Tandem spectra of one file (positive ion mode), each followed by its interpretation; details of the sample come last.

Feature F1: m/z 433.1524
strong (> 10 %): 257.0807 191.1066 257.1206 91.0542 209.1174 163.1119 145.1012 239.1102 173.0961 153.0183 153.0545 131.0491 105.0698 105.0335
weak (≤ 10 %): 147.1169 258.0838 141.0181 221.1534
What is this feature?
Precursor loses C6H8O6 to 257.1206. By mass alone: 163.1119 C11H15O+, 153.0545 C8H9O3+, 147.1169 C11H15+, 145.1012 C11H13+, 105.0698 C8H9+, 91.0542 C7H7+. Ranked ion formulas (unconfirmed): C21H26N2O6P+ 0.16. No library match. Retention time: 3.9 min.

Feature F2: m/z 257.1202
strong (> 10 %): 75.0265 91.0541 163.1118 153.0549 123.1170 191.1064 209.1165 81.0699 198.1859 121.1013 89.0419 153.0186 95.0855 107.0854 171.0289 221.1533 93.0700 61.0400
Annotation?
Precursor loses CH4S to 209.1165. Tentative composition C13H21O3S+. Estimated probability 0.74. Retention time: 3.9 min.
Chance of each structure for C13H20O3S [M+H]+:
CSC(=O)CC1(C)CCC2C(C1)OC(=O)C2C 0.05
CC=CS(=O)(=O)CC12CCC(CC1=O)C2(C)C 0.03
C=CCS(=O)(=O)CC12CCC(CC1=O)C2(C)C 0.03
not listed 0.89

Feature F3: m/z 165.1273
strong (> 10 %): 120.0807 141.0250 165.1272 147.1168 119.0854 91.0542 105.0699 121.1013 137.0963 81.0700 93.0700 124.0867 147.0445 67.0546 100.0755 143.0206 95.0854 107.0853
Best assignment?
Precursor loses H2O to 147.1168, C2H4 to 137.0963, C2H6O to 119.0854. By mass alone: 147.1168 C11H15+, 137.0963 C9H13O+, 121.1013 C9H13+, 120.0807 C8H10N+, 119.0854 C9H11+, 105.0699 C8H9+, 91.0542 C7H7+, 81.0700 C6H9+. Formula: undetermined. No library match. Retention time: 4.0 min.

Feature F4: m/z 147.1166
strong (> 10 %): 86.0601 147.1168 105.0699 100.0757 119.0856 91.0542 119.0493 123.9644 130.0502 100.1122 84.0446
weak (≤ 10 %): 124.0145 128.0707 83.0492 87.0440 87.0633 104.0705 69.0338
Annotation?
Precursor loses C2H4 to 119.0856, C3H6 to 105.0699, C4H8 to 91.0542. Composition C11H15+; not identified further. May be an in-source fragment. Retention time: 4.0 min.

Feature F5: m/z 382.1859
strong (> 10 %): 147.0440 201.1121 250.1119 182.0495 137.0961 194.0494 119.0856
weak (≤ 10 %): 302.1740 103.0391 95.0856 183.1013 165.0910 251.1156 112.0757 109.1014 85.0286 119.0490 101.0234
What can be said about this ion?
Assigned ions: 302.1740 C18H24NO3+, 201.1121 C10H17O4+, 147.0440 C9H7O2+, 137.0961 C9H13O+, 119.0856 C9H11+, 103.0391 C4H7O3+. Likely formula C19H24O7 ([M+NH4]+, ion C19H28NO7+). Estimated probability 0.78. Retention time: 4.3 min.

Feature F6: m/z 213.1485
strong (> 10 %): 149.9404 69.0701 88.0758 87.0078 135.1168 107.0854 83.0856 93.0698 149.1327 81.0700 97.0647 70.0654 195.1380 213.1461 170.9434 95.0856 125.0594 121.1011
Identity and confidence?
Precursor loses H2O to 195.1380, CH2O2 + H2O to 149.1327. By mass alone: 149.1327 C11H17+, 135.1168 C10H15+, 107.0854 C8H11+, 93.0698 C7H9+, 87.0078 C3H3O3+, 83.0856 C6H11+, 81.0700 C6H9+, 69.0701 C5H9+. Formula: undetermined. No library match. Retention time: 4.5 min.

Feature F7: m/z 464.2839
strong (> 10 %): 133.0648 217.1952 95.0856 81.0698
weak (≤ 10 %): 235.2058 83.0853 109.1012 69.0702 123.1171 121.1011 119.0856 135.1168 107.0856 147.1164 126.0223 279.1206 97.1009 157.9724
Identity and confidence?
By mass alone: 123.1171 C9H15+, 121.1011 C9H13+, 119.0856 C9H11+, 109.1012 C8H13+, 95.0856 C7H11+, 83.0853 C6H11+, 81.0698 C6H9+, 69.0702 C5H9+. Ranked ion formulas (unconfirmed): C22H42NO9+ 0.41; C26H42NO4S+ 0.10. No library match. Retention time: 5.0 min.

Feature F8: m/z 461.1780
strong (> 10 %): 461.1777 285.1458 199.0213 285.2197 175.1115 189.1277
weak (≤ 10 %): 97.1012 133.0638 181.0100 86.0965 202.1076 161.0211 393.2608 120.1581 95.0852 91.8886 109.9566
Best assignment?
Precursor loses C6H8O6 to 285.1458. By mass alone: 97.1012 C7H13+, 95.0852 C7H11+, 86.0965 C5H12N+. Formula: undetermined. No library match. Retention time: 5.1 min.

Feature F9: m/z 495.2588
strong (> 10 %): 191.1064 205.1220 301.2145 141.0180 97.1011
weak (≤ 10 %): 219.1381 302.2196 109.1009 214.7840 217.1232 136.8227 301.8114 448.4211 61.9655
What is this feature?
By mass alone: 109.1009 C8H13+, 97.1011 C7H13+. Formula: undetermined. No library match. Retention time: 5.3 min.

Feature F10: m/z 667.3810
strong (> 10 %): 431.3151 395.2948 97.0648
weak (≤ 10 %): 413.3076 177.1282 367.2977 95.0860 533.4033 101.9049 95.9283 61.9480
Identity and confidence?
By mass alone: 97.0648 C6H9O+, 95.0860 C7H11+. Formula: undetermined. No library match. Retention time: 5.3 min.

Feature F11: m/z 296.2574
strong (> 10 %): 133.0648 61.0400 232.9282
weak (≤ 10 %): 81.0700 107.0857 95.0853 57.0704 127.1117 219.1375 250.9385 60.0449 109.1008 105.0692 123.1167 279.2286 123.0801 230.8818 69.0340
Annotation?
Tentative composition C18H34NO2+. Another ion of the same compound would help confirm this. Estimated probability 0.80. Retention time: 5.3 min.

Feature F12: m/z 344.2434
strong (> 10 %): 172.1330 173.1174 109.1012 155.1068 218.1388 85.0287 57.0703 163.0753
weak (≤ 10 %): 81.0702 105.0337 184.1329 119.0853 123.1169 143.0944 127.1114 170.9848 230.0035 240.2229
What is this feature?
Assigned ions: 173.1174 C9H17O3+, 172.1330 C9H18NO2+. Tentative composition C18H34NO5+. Estimated probability 0.83. Retention time: 5.4 min.

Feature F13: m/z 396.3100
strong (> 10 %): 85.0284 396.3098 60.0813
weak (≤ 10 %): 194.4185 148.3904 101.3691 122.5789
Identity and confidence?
Fragments: 85.0284 C4H5O2+, 60.0813 C3H10N+. Composition C23H42NO4+; not identified further. Class: Fatty Acyls. Estimated probability 0.99. Retention time: 5.8 min.

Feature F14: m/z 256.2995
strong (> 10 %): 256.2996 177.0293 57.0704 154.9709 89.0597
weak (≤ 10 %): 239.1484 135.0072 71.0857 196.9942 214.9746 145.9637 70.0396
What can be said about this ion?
Peaks explained: 71.0857 C5H11+, 57.0704 C4H9+. Tentative composition C17H38N+. Retention time: 6.4 min.

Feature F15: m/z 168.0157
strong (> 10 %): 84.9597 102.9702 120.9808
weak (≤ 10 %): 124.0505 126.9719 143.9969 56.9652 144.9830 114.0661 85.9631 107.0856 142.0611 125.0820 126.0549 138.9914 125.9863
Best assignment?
Reads as inorganic or metal-containing ion. Estimated probability 0.80. Retention time: 6.8 min.

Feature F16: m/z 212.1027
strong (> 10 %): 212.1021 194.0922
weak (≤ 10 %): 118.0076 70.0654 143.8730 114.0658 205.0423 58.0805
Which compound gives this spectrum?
Precursor loses H2O to 194.0922. Main product ions: 194.0922 C9H12N3O2+, 114.0658 C4H8N3O+, 70.0654 C4H8N+. Likely formula C9H13N3O3 ([M+H]+, ion C9H14N3O3+). Estimated probability 0.87. Retention time: 9.5 min.

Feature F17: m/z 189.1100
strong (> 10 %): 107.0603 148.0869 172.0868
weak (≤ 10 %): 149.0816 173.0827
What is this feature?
By mass alone: 107.0603 C6H7N2+. Formula: undetermined. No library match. Retention time: 10.5 min.

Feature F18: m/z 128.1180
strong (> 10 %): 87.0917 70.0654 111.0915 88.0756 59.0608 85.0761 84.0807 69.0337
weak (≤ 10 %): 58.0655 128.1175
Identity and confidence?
Precursor loses NH3 to 111.0915. Composition C6H14N3+; not identified further. A better scan would help confirm this. Estimated probability 0.98. Retention time: 11.5 min.

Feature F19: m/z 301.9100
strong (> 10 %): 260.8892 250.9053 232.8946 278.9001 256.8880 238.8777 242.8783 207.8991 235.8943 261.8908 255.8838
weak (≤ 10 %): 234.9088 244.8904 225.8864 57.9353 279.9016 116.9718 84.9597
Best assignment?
Reads as inorganic or metal-containing ion. Estimated probability 0.80. Retention time: 11.9 min.

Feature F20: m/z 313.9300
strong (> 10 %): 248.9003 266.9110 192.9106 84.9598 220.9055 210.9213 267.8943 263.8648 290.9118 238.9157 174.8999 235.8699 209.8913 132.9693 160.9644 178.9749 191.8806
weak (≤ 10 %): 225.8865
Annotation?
Reads as inorganic or metal-containing ion. Estimated probability 0.80. Retention time: 12.2 min.

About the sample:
Sample origin: Homo sapiens
MS platform: Q Exactive
Preparation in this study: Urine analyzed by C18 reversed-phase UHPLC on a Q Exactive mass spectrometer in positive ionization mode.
Clinical group: healthy
Method: C18 RP-UHPLC positive mode, Q Exactive
Material: urine
Study: SEED Grants - - Urine
